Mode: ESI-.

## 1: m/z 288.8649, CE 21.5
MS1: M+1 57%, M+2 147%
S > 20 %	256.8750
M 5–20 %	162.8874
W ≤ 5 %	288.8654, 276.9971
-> Likely inorganic or metal-containing ion. A better scan would help confirm this. RT = 30.7 min

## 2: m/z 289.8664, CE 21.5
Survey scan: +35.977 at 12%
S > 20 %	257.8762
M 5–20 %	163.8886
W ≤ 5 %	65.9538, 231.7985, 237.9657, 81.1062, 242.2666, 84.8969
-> Likely inorganic or metal-containing ion. A better scan would help confirm this. RT = 30.7 min

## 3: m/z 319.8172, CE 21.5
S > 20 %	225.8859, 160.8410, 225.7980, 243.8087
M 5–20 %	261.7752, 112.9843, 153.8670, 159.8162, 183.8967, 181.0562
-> Likely inorganic or metal-containing ion. RT = 30.7 min

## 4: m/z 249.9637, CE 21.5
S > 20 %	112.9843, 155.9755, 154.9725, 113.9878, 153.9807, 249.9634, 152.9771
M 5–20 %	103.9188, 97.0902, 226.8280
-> Likely inorganic or metal-containing ion. The spectrum may be mixed. RT = 30.7 min

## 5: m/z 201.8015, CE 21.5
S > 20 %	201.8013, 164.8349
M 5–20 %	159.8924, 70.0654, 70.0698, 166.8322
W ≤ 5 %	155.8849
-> Likely inorganic or metal-containing ion. RT = 30.7 min

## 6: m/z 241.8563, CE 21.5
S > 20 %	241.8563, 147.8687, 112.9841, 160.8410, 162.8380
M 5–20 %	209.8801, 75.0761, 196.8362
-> Likely inorganic or metal-containing ion. A better scan would help confirm this. RT = 30.7 min

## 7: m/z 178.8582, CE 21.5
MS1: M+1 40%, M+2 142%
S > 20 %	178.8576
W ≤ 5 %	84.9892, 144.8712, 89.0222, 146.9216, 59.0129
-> Likely inorganic or metal-containing ion. A better scan would help confirm this. RT = 30.8 min

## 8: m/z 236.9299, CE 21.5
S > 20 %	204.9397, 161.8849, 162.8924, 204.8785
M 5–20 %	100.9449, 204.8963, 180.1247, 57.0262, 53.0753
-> Likely inorganic or metal-containing ion. RT = 30.8 min

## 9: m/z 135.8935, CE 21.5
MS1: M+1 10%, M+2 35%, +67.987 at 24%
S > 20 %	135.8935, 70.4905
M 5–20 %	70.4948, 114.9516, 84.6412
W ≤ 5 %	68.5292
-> Likely inorganic or metal-containing ion. A better scan would help confirm this. RT = 30.8 min

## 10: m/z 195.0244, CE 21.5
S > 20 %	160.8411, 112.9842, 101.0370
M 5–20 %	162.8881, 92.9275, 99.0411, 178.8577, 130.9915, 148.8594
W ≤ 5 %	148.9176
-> Likely inorganic or metal-containing ion. The spectrum may be mixed. RT = 30.8 min

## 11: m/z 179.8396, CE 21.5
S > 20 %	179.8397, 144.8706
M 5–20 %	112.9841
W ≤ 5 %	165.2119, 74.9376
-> Likely inorganic or metal-containing ion. RT = 30.8 min

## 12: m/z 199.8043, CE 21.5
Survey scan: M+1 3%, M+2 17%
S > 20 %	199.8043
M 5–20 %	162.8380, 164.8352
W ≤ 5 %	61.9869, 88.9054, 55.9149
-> Likely inorganic or metal-containing ion. A better scan would help confirm this. RT = 30.8 min

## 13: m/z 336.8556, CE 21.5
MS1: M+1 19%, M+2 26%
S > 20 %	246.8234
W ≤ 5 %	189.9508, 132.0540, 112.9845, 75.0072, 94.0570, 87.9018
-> Likely inorganic or metal-containing ion. RT = 30.8 min

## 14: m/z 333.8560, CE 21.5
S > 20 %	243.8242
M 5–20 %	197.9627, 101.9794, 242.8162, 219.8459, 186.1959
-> Likely inorganic or metal-containing ion. A better scan would help confirm this. RT = 30.8 min

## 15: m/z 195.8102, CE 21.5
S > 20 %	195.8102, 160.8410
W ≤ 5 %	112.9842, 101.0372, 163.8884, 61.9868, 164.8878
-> Likely inorganic or metal-containing ion. RT = 30.8 min

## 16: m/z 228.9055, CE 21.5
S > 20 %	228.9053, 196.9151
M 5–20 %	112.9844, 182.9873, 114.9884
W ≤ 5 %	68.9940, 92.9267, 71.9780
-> Likely inorganic or metal-containing ion. RT = 30.8 min

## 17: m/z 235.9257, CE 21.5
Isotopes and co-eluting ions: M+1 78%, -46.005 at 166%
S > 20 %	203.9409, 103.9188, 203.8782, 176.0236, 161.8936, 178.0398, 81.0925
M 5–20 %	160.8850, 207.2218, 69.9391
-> Likely inorganic or metal-containing ion. RT = 30.8 min

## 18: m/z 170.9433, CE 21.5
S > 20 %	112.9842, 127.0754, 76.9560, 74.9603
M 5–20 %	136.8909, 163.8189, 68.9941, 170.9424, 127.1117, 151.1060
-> Likely inorganic or metal-containing ion. The spectrum may be mixed. RT = 30.8 min

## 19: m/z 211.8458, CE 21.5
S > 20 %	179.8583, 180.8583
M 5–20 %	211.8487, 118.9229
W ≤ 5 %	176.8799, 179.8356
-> Likely inorganic or metal-containing ion. The spectrum may be mixed. RT = 30.8 min

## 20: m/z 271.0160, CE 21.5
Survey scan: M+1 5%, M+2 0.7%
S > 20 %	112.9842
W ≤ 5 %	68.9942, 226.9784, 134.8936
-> Likely inorganic or metal-containing ion. RT = 30.8 min

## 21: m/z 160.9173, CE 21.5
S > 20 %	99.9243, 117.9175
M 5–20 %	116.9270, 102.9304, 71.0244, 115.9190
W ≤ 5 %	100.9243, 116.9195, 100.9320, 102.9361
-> Likely inorganic or metal-containing ion. The spectrum may be mixed. RT = 30.8 min

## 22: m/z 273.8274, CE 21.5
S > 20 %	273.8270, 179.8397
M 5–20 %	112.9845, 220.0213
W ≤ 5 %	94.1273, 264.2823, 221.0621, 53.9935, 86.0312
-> Likely inorganic or metal-containing ion. A better scan would help confirm this. RT = 30.8 min

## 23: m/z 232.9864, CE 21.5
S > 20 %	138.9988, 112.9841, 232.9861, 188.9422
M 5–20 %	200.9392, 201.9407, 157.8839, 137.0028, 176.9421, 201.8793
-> Likely inorganic or metal-containing ion. The spectrum may be mixed. RT = 30.8 min

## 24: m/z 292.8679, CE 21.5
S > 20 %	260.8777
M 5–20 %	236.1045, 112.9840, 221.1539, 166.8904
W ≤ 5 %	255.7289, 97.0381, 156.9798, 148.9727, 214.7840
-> Likely inorganic or metal-containing ion. RT = 30.9 min

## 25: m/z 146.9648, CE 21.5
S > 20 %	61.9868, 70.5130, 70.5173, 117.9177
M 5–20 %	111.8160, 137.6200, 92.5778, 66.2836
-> Likely inorganic or metal-containing ion. A better scan would help confirm this. RT = 30.9 min

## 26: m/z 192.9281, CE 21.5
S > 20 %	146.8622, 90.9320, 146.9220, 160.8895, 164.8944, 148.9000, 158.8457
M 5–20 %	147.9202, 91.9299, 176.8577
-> Likely inorganic or metal-containing ion. The spectrum may be mixed. RT = 30.9 min

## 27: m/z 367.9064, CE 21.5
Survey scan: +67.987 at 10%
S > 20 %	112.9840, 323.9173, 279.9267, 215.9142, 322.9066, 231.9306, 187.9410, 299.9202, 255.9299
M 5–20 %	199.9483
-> Likely inorganic or metal-containing ion. RT = 30.9 min

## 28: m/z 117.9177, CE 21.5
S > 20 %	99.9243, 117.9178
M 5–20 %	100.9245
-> Likely inorganic or metal-containing ion. A better scan would help confirm this. The spectrum may be mixed. RT = 30.9 min

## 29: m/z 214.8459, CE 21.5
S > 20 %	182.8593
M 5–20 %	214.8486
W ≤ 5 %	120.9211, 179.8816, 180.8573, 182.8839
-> Likely inorganic or metal-containing ion. A better scan would help confirm this. The spectrum may be mixed. RT = 30.9 min

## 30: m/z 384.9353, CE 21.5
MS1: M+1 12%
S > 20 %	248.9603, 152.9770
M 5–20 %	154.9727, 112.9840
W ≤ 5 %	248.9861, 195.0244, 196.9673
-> Likely inorganic or metal-containing ion. RT = 30.9 min

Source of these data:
Sample origin: Solanum lycopersicum
Acquired on: Thermo Q Exactive Plus Orbitrap
Material: roots
Strain: Moneymaker
Treatment: control (no waterlogging)
Extract: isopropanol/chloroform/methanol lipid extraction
Method: C30 reversed phase, negative mode
Run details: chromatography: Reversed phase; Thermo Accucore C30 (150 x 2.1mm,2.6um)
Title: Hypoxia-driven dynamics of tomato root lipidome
